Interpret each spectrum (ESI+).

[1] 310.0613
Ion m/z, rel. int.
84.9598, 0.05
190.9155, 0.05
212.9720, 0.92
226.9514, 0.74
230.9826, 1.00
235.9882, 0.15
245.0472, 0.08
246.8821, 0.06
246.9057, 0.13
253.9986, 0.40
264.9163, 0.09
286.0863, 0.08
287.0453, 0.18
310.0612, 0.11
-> Reads as inorganic or metal-containing ion. Elutes at 740 s.

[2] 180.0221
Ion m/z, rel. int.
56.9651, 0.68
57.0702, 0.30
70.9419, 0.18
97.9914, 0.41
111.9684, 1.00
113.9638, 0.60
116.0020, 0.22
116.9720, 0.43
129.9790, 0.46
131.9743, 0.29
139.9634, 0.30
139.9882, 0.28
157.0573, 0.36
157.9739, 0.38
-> Reads as inorganic or metal-containing ion. Elutes at 737 s.

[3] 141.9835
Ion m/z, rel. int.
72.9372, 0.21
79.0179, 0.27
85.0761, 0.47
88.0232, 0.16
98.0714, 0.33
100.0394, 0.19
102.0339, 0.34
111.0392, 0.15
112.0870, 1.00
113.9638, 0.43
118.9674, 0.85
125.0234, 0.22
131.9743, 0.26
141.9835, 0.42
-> Reads as inorganic or metal-containing ion. This scan alone may not settle the call. Elutes at 732 s.

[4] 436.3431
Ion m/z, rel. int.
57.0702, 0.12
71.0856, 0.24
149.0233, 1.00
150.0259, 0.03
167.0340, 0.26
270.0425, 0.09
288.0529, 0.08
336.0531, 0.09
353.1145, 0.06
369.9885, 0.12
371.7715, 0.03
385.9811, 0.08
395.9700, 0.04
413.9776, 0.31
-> C26H46NO4+; most likely C26H42O4 as [M+NH4]+. No structure assigned. Likely class: Benzene and substituted derivatives. This scan alone may not settle the call. Elutes at 750 s.
Assigned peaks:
  m/z 57.0702 C4H9+
  m/z 71.0856 C5H11+
  m/z 149.0233 C8H5O3+
  m/z 167.0340 C8H7O4+

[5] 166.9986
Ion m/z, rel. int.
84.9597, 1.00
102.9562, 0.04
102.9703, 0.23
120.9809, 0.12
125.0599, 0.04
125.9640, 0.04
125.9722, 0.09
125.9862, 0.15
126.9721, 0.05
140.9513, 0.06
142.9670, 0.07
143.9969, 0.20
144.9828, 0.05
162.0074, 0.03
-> Reads as inorganic or metal-containing ion. Elutes at 729 s.

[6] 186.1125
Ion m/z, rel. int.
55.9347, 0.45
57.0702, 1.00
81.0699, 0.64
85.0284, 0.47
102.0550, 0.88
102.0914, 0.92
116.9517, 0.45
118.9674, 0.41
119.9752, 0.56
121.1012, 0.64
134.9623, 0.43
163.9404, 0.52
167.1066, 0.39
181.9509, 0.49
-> C9H16NO3+; most likely C9H15NO3 as [M+H]+. No structure assigned. Much of the strong signal is not assigned to this ion. Elutes at 739 s.

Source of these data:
Species: Alternaria
MS platform: Q Exactive
Extract: ethyl acetate
Material: fungal culture extract
Time: 3 weeks
Method: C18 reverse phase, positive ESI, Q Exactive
Project: Chemical and Genetic Fungal Diversity
Repository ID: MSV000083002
